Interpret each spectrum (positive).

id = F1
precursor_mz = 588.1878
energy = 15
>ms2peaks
* 459.1460, 100
* 122.0713, 80 C6H8N3+
* 588.1879, 69 C22H34N7O8S2+ (precursor)
* 315.0932, 46
* 460.1483, 19
* 123.0783, 15 C6H9N3+•
* 288.0643, 15
* 300.1114, 14
* 283.1210, 11
* 461.1442, 10
* 167.0927, 10 C7H11N4O+
* 139.0983, 9 C6H11N4+
* 179.0486, 8
* 115.0216, 8 C5H7OS+
* 156.0589, 7 C6H10N3S+
* 316.0958, 7
* 265.1119, 7
* 253.1111, 7
* 110.0709, 6 C5H8N3+
* 281.1065, 6
* 317.0905, 6
* 149.0823, 6 C7H9N4+
Assignment: C22H34N7O8S2+; most likely C22H33N7O8S2 as [M+H]+. No structure assigned. Elutes at 620 s.
Structure candidates for C22H33N7O8S2 [M+H]+, most likely first: 15% CC(=C(CCO)SSCC(NC(=O)CCC(N)C(=O)O)C(=O)NCC(=O)O)N(C=O)Cc1cnc(C)nc1N (in silico); 85% something else

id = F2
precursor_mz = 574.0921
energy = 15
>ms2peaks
* 136.0617, 100 C5H6N5+
* 222.9877, 40
* 428.0343, 18
* 208.9733, 10
* 348.0692, 9
* 137.0651, 5
* 207.0120, 5
* 119.0361, 3
Assignment: Tentatively CC1OC(OP(=O)(O)OP(=O)(O)OCC2OC(n3cnc4c(N)ncnc43)C(O)C2O)C(O)C(O)C1O or a related isomer (C16H25N5O14P2, [M+H]+). Elutes at 608 s.
Structure candidates for C16H25N5O14P2 [M+H]+, most likely first: 42% CC1OC(OP(=O)(O)OP(=O)(O)OCC2OC(n3cnc4c(N)ncnc43)C(O)C2O)C(O)C(O)C1O; 11% COC1OC(COP(=O)(O)OP(=O)(O)OCC2OC(n3cnc4c(N)ncnc43)C(O)C2O)C(O)C1O; 5% CC(OP(=O)(OCC1OC(n2cnc3c(N)ncnc32)C(O)C1O)OP(=O)(O)O)C(O)C(O)C(O)C=O; 42% something else

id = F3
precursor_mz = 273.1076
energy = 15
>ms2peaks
* 134.0594, 100 C8H8NO+
* 162.0544, 45 C9H8NO2+
* 106.0672, 30
* 130.0479, 27
* 170.0820, 21 C8H12NO3+
* 121.0477, 15
* 124.0414, 15
* 158.1280, 15
* 136.0743, 14
* 164.0716, 14 C9H10NO2+
* 152.0717, 13
* 114.0565, 13
* 117.0555, 13 C5H9O3+
* 203.1490, 13
* 158.0919, 12
* 180.0634, 12
* 213.1664, 11
* 130.0648, 10 C9H8N+
* 210.0714, 10
* 192.0663, 10 C10H10NO3+ (CH7NO3 lost)
* 124.0762, 10 C7H10NO+
* 108.0452, 10 C6H6NO+
Assignment: Tentative composition C11H17N2O6+. Elutes at 626 s.

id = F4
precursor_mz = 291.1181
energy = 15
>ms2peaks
* 130.0497, 100 C5H8NO3+
* 208.0602, 72 C10H10NO4+ (CH9NO3 lost)
* 134.0601, 67 C8H8NO+
* 111.0447, 35 C6H7O2+
* 114.0545, 26 C5H8NO2+
* 101.0602, 25 C5H9O2+
* 135.0638, 24
* 162.0534, 22
* 170.0831, 21
* 150.0551, 21 C8H8NO2+
* 192.0687, 16
* 192.0627, 16
* 164.0702, 16 C9H10NO2+
* 210.0735, 16
* 122.0716, 16
* 124.0754, 15 C7H10NO+
* 167.0677, 12
* 148.0756, 12 C9H10NO+
* 109.0304, 11
* 136.0758, 10 C8H10NO+
* 238.0665, 10
* 144.1016, 10 C7H14NO2+
Assignment: Tentative composition C11H19N2O7+. Another ion of the same compound would help confirm this. Elutes at 629 s.

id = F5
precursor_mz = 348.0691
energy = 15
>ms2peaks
* 136.0620, 100 C5H6N5+ protonated adenine
* 119.0381, 4
Assignment: Likely adenosine 5'-monophosphate, Nc1ncnc2c1ncn2C1OC(COP(=O)(O)O)C(O)C1O (C10H14N5O7P, [M+H]+). Elutes at 614 s.
Structure candidates for C10H14N5O7P [M+H]+, most likely first: 76% adenosine 5'-monophosphate, Nc1ncnc2c1ncn2C1OC(COP(=O)(O)O)C(O)C1O; 4% 2'-Adenylic acid, Nc1ncnc2c1ncn2C1OC(CO)C(O)C1OP(=O)(O)O; 3% 3'-AMP, Nc1ncnc2c1ncn2C1OC(CO)C(OP(=O)(O)O)C1O; 17% something else

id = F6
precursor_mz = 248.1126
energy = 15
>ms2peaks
* 144.1017, 100 C7H14NO2+
* 162.0776, 29
* 136.0627, 17
* 248.1130, 16 C10H18NO6+ (precursor)
* 204.1249, 14
* 148.0609, 14 C5H10NO4+
* 145.1044, 11
* 129.0801, 7
* 162.1126, 7 C7H16NO3+ (C3H2O3 lost)
* 188.0574, 6
* 192.0531, 6
* 103.0399, 6 C4H7O3+
* 135.0706, 6
* 135.0655, 5 C5H11O4+
* 163.1190, 5
* 191.0021, 4
* 123.0798, 4 C8H11O+
* 119.0384, 4
* 160.0609, 4
* 121.0514, 4
* 207.0342, 3
* 119.0342, 3
Assignment: Tentative composition C10H18NO6+. This scan alone may not settle the call. Elutes at 624 s.
Structure candidates for C10H17NO6 [M+H]+, most likely first: 14% Malonylcarnitine, C[N+](C)(C)CC(CC(=O)[O-])OC(=O)CC(=O)O; 3% 4-(2-carboxyacetyl)oxy-2-(propylamino)butanoic acid, CCCNC(CCOC(=O)CC(=O)O)C(=O)O; 83% something else

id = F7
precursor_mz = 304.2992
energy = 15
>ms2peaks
* 212.2373, 100 C14H30N+ (C7H8 lost)
* 213.2404, 19
* 180.1000, 11
* 125.0599, 11
* 112.1134, 8
* 120.0806, 7 C8H10N+
* 181.1047, 7
* 178.0848, 6
* 144.1035, 6
* 106.0674, 6
* 119.0344, 5
* 188.1063, 5
* 107.0834, 4
* 174.0900, 4
* 293.2198, 4
* 199.0921, 4
* 181.0934, 4
* 107.0470, 4
* 136.1126, 4 C9H14N+
* 154.0595, 4
* 115.0758, 4
* 156.8860, 4
Assignment: Tentatively Benzododecinium, CCCCCCCCCCCC[N+](C)(C)Cc1ccccc1 or a related isomer (C21H38N, [M]+). Elutes at 605 s.
Structure candidates for C21H38N [M]+, most likely first: 26% Benzododecinium, CCCCCCCCCCCC[N+](C)(C)Cc1ccccc1; 74% something else

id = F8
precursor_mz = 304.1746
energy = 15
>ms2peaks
* 125.0596, 100 C7H9O2+
* 144.1020, 19 C7H14NO2+
* 304.1731, 17 C14H26NO6+ (precursor)
* 212.2379, 11
* 115.0753, 11 C6H11O2+
* 143.0720, 9
* 126.0642, 6
* 227.0923, 4
* 126.0602, 4
* 227.0871, 3
Assignment: Probably CAR 7:1;O2, C14H25NO6, as [M+H]+. Elutes at 607 s.

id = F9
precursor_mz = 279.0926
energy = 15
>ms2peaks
* 201.0458, 100 C12H10OP+ (C6H6 lost)
* 279.0925, 31 C18H16OP+ (precursor)
* 202.0506, 19
* 144.0471, 13
* 173.0506, 12
* 123.0798, 11
* 171.0355, 9
* 207.0556, 4
* 248.9939, 4
* 128.0600, 4
* 248.9879, 4
* 206.1538, 4
* 171.0391, 4
* 190.9994, 3
* 128.0643, 3
Assignment: [M+H]+ of C18H15OP; best candidate, uncertain: Triphenylphosphine oxide, O=P(c1ccccc1)(c1ccccc1)c1ccccc1. The spectrum may be mixed. Elutes at 605 s.
Structure candidates for C18H15OP [M+H]+, most likely first: 69% Triphenylphosphine oxide, O=P(c1ccccc1)(c1ccccc1)c1ccccc1; 31% something else

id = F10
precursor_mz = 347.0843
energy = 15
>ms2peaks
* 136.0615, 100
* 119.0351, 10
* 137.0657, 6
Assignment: The ion is C11H20KN2O8+. Another ion of the same compound would help confirm this. Elutes at 628 s.

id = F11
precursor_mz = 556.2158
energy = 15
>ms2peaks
* 427.1747, 100 C17H27N6O5S+
* 249.1342, 76
* 122.0713, 70 C6H8N3+
* 283.1215, 56
* 556.2161, 39 C22H34N7O8S+ (precursor)
* 231.1236, 29
* 428.1745, 23
* 221.1396, 16
* 538.2057, 9 C22H32N7O7S+ (H2O lost)
* 409.1629, 9
* 255.1274, 8
* 250.1397, 8
* 250.1341, 7
* 429.1683, 7
* 270.0904, 7
* 123.0790, 7
* 115.0206, 6 C5H7OS+
* 410.1494, 6 C17H24N5O5S+
* 284.1250, 5
* 257.0767, 5
* 370.1576, 5 C20H24N3O2S+
* 215.0496, 5
Assignment: C22H34N7O8S+; most likely C22H33N7O8S as [M+H]+. No structure assigned. Elutes at 617 s.
Structure candidates for C22H33N7O8S [M+H]+, most likely first: 13% CC(=C(CCO)SCC(NC(=O)CCC(N)C(=O)O)C(=O)NCC(=O)O)N(C=O)Cc1cnc(C)nc1N (in silico); 87% something else

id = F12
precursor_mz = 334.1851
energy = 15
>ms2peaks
* 109.0651, 100 C7H9O+
* 137.0598, 76 C8H9O2+
* 334.1846, 37 C15H28NO7+ (precursor)
* 144.1012, 15 C7H14NO2+
* 155.0704, 11 C8H11O3+
* 111.0435, 8 C6H7O2+
* 113.0602, 8 C6H9O2+
* 211.0965, 7
* 119.0483, 7 C8H7O+
* 127.0765, 6
* 215.0911, 5 C10H15O5+
* 110.0694, 4
* 129.0787, 4
Assignment: A weak lead: CAR 8:1;O3, C15H27NO7, [M+H]+. Elutes at 620 s.

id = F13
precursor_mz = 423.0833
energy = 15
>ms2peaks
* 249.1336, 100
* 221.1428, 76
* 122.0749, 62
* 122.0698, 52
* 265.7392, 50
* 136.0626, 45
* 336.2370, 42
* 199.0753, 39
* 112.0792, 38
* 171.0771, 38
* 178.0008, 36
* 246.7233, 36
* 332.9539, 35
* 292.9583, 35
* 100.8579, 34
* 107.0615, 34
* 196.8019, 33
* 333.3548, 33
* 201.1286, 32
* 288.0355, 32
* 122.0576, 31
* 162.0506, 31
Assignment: The ion is C14H20KN6O5S+. Another ion of the same compound would help confirm this. Elutes at 616 s.

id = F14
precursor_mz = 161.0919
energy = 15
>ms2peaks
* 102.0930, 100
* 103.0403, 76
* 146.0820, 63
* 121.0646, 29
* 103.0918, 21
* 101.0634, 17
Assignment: Tentative composition C6H13N2O3+. This scan alone may not settle the call. Some main peaks are unassigned, so the spectrum may be mixed. Elutes at 630 s.

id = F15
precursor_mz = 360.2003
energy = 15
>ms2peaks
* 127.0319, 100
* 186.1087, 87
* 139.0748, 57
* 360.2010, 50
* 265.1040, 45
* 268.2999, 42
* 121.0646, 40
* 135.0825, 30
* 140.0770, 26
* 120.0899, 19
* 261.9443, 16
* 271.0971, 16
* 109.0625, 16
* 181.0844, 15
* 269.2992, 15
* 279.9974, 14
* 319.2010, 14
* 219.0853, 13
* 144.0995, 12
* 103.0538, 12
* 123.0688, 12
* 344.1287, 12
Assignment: Small ions: 103.0538 C8H7+. No confident formula. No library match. Elutes at 609 s.

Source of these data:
Mass spectrometer: Waters SYNAPT G2-S
